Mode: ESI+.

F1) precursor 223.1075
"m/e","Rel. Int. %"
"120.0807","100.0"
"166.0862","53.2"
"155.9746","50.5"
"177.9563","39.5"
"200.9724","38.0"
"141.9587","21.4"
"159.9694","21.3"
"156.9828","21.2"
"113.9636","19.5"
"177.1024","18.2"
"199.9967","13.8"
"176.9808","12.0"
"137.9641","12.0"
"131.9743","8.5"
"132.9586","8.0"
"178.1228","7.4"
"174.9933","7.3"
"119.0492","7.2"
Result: Neutral losses: CH2O2 to 177.1024. Peaks explained: 177.1024 C10H13N2O+, 166.0862 C9H12NO2+, 120.0807 C8H10N+. Likely Glycyl-phenylalanine, NCC(=O)NC(Cc1ccccc1)C(=O)O or a close isomer (C11H14N2O3, [M+H]+). Much of the strong signal is not assigned to this ion. Elutes at 49 s.

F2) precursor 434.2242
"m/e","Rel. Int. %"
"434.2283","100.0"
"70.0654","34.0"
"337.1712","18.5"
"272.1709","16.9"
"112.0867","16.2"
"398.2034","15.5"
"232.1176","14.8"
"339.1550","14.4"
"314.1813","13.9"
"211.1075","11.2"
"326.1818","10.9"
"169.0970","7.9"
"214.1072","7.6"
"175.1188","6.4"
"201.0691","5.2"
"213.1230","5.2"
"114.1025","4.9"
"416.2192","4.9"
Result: Neutral losses: 2 H2O to 398.2034, C6H10O5 to 272.1709. By mass alone: 169.0970 C8H13N2O2+, 112.0867 C5H10N3+, 70.0654 C4H8N+. Possible markers: 70.0654 (proline immonium). Ranked ion formulas (unconfirmed): C17H32N5O8+ (score 0.18, explains 97%). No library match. Elutes at 17 s.

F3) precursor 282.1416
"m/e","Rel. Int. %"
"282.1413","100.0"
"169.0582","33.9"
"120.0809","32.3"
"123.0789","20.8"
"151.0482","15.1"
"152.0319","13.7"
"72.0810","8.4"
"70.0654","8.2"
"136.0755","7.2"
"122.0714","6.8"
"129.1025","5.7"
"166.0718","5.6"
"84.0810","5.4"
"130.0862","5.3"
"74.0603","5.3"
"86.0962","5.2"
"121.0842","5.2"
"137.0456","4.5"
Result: Ion C11H21N3NaO4+, likely [M+Na]+ of C11H21N3O4; structure open. (p = 0.85). Elutes at 31 s.

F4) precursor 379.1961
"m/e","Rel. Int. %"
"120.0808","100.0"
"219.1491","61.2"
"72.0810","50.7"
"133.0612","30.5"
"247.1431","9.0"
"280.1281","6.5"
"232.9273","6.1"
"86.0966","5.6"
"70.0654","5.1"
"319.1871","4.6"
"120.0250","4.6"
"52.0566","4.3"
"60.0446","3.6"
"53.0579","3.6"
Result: Tentatively Val-Phe-Asn, CC(C)C(N)C(=O)NC(Cc1ccccc1)C(=O)NC(CC(N)=O)C(=O)O or a related isomer (C18H26N4O5, [M+H]+). Likely class: Polypeptides. (p = 0.64). Elutes at 45 s.
Candidates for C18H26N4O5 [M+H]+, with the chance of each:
  Val-Phe-Asn, CC(C)C(N)C(=O)NC(Cc1ccccc1)C(=O)NC(CC(N)=O)C(=O)O: 0.64
  other: 0.36

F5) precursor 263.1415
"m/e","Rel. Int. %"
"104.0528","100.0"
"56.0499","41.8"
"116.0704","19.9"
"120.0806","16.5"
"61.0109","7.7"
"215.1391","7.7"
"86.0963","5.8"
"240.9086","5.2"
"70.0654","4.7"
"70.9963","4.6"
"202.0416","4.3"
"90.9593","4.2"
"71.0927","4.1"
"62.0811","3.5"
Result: Assigned ions: 104.0528 C4H10NS+, 56.0499 C3H6N+. Ion C11H23N2O3S+, likely [M+H]+ of C11H22N2O3S; structure open. (p = 0.95). Elutes at 98 s.
Candidates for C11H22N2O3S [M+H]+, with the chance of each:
  methionylisoleucine, CCC(C)C(NC(=O)C(N)CCSC)C(=O)O: 0.30
  Met-Leu, CSCCC(N)C(=O)NC(CC(C)C)C(=O)O: 0.17
  other: 0.53

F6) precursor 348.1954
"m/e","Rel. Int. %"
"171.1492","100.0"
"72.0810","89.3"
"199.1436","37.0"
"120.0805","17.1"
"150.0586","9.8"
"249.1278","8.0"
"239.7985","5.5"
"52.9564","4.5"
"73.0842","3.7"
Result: Tentatively Val-Val-Met, CSCCC(NC(=O)C(NC(=O)C(N)C(C)C)C(C)C)C(=O)O or a related isomer (C15H29N3O4S, [M+H]+). (p = 0.53). Elutes at 98 s.
Candidates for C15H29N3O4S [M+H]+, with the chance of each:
  Val-Val-Met, CSCCC(NC(=O)C(NC(=O)C(N)C(C)C)C(C)C)C(=O)O: 0.53
  other: 0.47

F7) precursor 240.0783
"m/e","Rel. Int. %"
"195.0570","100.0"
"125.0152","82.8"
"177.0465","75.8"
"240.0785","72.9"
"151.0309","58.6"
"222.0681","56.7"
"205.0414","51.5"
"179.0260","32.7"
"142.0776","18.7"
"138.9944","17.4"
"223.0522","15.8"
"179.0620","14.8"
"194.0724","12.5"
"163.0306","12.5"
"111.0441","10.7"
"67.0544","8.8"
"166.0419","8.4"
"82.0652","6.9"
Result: Neutral losses: NH3 to 223.0522, H2O to 222.0681, H2O + NH3 to 205.0414, CH3NO to 195.0570. Likely Hydroxynorketamine, NC1(c2ccccc2Cl)CCCC(O)C1=O (C12H14ClNO2, [M+H]+). Likely class: Benzene and substituted derivatives. (p = 0.71). Elutes at 33 s.
Candidates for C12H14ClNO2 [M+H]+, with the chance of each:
  Hydroxynorketamine, NC1(c2ccccc2Cl)CCCC(O)C1=O: 0.71
  2-amino-2-(2-chlorophenyl)-5-hydroxycyclohexan-1-one, NC1(c2ccccc2Cl)CCC(O)CC1=O: 0.05
  other: 0.24

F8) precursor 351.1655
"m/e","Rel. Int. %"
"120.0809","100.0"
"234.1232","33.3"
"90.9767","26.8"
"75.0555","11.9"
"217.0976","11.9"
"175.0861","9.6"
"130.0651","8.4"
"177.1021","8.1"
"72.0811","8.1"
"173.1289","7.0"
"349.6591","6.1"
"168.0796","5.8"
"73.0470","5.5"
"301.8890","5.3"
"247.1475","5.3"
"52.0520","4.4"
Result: Tentative composition C16H23N4O5+. (p = 0.56). Elutes at 54 s.

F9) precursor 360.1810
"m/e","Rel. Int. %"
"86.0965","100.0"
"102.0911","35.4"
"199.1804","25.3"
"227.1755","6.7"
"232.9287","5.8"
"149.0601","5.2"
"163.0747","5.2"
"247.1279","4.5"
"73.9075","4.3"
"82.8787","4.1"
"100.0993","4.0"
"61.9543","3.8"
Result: By mass alone: 102.0911 C5H12NO+, 86.0965 C5H12N+. Possible markers: 86.0965 (leucine or isoleucine immonium). No confident formula. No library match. Elutes at 71 s.

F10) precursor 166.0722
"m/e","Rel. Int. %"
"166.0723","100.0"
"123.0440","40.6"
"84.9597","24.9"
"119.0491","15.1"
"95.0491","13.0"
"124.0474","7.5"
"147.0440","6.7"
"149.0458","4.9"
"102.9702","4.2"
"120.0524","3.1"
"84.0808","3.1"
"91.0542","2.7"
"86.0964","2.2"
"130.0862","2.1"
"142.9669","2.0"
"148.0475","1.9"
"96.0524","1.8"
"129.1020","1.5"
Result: Neutral losses: NH3 to 149.0458. Tentative composition C6H8N5O+. Elutes at 21 s.

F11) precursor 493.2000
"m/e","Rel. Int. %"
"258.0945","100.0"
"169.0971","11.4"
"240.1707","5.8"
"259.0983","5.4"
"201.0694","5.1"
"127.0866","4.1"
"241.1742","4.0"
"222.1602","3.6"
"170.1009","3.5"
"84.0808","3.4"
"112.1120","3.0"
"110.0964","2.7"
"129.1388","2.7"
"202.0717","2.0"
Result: Likely Methyl 2-acetamido-2-deoxy-glucopyranoside, COC1OC(CO)C(O)C(O)C1NC(C)=O or a close isomer (C9H17NO6, [2M+Na]+). Another ion of the same compound would help confirm this. (p = 0.70). Elutes at 21 s.

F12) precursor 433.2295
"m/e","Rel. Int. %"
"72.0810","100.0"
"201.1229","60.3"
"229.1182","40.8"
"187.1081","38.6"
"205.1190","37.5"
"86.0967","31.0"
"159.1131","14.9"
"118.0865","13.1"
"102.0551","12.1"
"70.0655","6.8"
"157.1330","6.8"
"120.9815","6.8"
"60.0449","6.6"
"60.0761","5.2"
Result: Ion C18H33N4O8+, likely [M+H]+ of C18H32N4O8; structure open. (p = 0.75). Elutes at 42 s.

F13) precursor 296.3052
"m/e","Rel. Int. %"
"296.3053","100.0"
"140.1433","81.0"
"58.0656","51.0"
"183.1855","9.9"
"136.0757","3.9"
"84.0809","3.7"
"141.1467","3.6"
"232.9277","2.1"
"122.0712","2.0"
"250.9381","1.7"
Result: Main product ions: 140.1433 C9H18N+, 58.0656 C3H8N+. Tentative composition C18H38N3+. (p = 0.68). Elutes at 25 s.

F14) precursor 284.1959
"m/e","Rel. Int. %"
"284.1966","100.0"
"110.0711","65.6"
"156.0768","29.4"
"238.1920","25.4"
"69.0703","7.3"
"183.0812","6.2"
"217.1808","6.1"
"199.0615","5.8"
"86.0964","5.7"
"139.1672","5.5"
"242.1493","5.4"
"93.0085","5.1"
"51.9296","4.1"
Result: By mass alone: 156.0768 C6H10N3O2+, 110.0711 C5H8N3+, 69.0703 C5H9+. Possible markers: 110.0711 (histidine immonium). Ranked ion formulas (unconfirmed): C14H26N3O3+ (score 0.55, explains 71%). Top candidate: [M+H]+ of C14H25N3O3. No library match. Elutes at 73 s.

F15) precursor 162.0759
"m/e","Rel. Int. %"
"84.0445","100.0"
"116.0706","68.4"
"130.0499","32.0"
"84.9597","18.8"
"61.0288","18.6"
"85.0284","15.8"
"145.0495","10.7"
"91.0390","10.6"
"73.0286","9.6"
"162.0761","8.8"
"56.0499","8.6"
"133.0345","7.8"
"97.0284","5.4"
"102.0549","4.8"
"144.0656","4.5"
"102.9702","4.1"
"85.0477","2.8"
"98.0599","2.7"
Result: Neutral losses: NH3 to 145.0495, CH4O to 130.0499, CH2O2 to 116.0706. Likely Glutamic acid gamma methyl ester, COC(=O)CCC(N)C(=O)O (C6H11NO4, [M+H]+). (p = 0.82). Elutes at 20 s.
Candidates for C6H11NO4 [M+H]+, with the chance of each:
  Glutamic acid gamma methyl ester, COC(=O)CCC(N)C(=O)O: 0.82
  other: 0.18

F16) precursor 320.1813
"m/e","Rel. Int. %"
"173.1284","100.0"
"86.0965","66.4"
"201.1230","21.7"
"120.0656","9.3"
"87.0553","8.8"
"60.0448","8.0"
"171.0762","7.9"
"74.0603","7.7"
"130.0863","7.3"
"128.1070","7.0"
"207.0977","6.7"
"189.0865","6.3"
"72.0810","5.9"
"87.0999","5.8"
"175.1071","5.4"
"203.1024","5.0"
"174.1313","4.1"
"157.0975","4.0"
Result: Fragment formulas: 173.1284 C8H17N2O2+, 86.0965 C5H12N+. Ion C13H26N3O6+, likely [M+H]+ of C13H25N3O6; structure open. (p = 0.97). Elutes at 28 s.
Candidates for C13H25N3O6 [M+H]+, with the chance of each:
  Ser-Ile-Thr, CCC(C)C(NC(=O)C(N)CO)C(=O)NC(C(=O)O)C(C)O: 0.30
  Ser-Leu-Thr, CC(C)CC(NC(=O)C(N)CO)C(=O)NC(C(=O)O)C(C)O: 0.07
  other: 0.63

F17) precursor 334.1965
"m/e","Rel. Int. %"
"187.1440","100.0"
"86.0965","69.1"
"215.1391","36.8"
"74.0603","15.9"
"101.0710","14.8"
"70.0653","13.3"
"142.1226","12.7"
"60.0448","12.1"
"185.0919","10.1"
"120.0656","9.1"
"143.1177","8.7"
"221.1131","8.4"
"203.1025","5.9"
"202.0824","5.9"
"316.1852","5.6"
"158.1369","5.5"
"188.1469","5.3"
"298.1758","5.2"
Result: Tentatively Leu-Thr-Thr, CC(C)CC(N)C(=O)NC(C(=O)NC(C(=O)O)C(C)O)C(C)O or a related isomer (C14H27N3O6, [M+H]+). (p = 0.51). Elutes at 31 s.
Candidates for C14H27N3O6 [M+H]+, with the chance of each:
  Leu-Thr-Thr, CC(C)CC(N)C(=O)NC(C(=O)NC(C(=O)O)C(C)O)C(C)O: 0.28
  Ile-Thr-Thr, CCC(C)C(N)C(=O)NC(C(=O)NC(C(=O)O)C(C)O)C(C)O: 0.08
  other: 0.64

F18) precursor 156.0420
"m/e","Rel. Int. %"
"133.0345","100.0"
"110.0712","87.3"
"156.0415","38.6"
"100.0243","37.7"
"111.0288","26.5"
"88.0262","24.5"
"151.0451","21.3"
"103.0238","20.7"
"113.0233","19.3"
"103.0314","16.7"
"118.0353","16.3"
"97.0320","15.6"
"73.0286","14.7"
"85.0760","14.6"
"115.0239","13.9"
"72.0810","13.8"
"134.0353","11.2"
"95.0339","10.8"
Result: Tentative composition C3H11NO4P+. The call may need more than this one scan. Much of the strong signal is not assigned to this ion. Elutes at 16 s.

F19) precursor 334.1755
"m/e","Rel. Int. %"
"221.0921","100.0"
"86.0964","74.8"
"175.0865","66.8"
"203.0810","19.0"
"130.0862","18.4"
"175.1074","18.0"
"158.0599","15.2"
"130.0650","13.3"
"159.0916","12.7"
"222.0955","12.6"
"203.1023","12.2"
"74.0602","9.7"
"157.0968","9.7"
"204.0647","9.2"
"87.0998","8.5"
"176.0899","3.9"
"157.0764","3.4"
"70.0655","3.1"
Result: Peaks explained: 221.0921 C11H13N2O3+, 175.0865 C10H11N2O+, 86.0964 C5H12N+. Ion C17H24N3O4+, likely [M+H]+ of C17H23N3O4; structure open. (p = 0.77). Elutes at 55 s.
Candidates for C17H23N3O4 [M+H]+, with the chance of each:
  CC(C)CC(NC(=O)C(N)CC1C(=O)Nc2ccccc21)C(=O)O: 0.14
  CC(C)CC(N)C(=O)NC(CC1C(=O)Nc2ccccc21)C(=O)O (in silico): 0.07
  other: 0.79

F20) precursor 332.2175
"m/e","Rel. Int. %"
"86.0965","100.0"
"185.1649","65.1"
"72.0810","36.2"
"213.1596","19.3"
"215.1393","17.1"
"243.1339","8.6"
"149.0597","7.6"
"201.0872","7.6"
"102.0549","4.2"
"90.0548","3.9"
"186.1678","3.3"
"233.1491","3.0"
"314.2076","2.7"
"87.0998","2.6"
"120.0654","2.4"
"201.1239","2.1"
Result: Tentatively Leu-Val-Thr, CC(C)CC(N)C(=O)NC(C(=O)NC(C(=O)O)C(C)O)C(C)C or a related isomer (C15H29N3O5, [M+H]+). Likely class: Polypeptides. (p = 0.50). Elutes at 38 s.
Candidates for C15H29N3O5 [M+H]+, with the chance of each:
  Leu-Val-Thr, CC(C)CC(N)C(=O)NC(C(=O)NC(C(=O)O)C(C)O)C(C)C: 0.09
  Val-Leu-Thr, CC(C)CC(NC(=O)C(N)C(C)C)C(=O)NC(C(=O)O)C(C)O: 0.05
  Ile-Val-Thr, CCC(C)C(N)C(=O)NC(C(=O)NC(C(=O)O)C(C)O)C(C)C: 0.04
  other: 0.82

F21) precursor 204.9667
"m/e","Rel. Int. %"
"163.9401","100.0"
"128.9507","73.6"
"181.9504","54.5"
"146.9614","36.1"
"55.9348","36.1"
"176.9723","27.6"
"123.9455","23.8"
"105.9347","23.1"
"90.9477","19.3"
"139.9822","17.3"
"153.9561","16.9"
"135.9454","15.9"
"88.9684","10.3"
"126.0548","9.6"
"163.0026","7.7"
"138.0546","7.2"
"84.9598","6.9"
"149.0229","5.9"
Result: Likely inorganic or metal-containing ion. (p = 0.80). Elutes at 10 s.

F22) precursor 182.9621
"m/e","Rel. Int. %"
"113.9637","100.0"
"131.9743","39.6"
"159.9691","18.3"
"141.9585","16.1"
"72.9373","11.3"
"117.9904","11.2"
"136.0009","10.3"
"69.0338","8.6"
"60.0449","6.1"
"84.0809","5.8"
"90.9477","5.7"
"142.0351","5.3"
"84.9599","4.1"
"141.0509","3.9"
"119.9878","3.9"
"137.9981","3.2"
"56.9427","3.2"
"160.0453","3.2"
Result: Likely inorganic or metal-containing ion. (p = 0.80). Elutes at 15 s.

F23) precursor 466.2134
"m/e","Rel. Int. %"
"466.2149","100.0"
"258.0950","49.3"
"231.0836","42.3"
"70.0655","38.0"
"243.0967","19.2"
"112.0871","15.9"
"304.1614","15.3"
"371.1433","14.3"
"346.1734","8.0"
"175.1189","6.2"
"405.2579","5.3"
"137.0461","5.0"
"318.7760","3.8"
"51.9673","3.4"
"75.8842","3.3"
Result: Neutral losses: C6H10O5 to 304.1614. By mass alone: 112.0871 C5H10N3+, 70.0655 C4H8N+. Possible markers: 70.0655 (proline immonium). No confident formula. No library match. Elutes at 20 s.

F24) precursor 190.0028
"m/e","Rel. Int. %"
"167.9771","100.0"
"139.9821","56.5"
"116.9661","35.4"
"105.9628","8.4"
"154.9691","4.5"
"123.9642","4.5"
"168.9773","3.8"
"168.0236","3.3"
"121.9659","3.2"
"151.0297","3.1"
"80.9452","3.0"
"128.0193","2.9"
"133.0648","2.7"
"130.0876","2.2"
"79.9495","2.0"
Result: Likely inorganic or metal-containing ion. (p = 0.80). Elutes at 68 s.

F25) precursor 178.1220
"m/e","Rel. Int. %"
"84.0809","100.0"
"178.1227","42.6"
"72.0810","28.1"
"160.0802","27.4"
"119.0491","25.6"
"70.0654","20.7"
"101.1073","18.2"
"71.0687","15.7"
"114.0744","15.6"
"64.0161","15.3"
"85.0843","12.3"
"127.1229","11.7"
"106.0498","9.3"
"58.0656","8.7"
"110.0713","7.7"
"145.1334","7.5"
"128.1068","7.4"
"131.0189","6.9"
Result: Neutral losses: C3H9N to 119.0491. Tentative composition C11H16NO+. (p = 0.71). Elutes at 14 s.
Candidates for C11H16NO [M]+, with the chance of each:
  trimethyl-(4-methylbenzoyl)azanium, Cc1ccc(C(=O)[N+](C)(C)C)cc1: 0.10
  (2-formylphenyl)methyl-trimethylazanium, C[N+](C)(C)Cc1ccccc1C=O: 0.05
  other: 0.85

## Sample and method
Species: Mus musculus
MS platform: Q Exactive
Preparation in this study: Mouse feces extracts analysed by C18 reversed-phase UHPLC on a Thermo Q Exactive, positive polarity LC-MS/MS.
Sample metadata: material: feces; medium: high-fat diet
Data set: SEED - Fpr1
MassIVE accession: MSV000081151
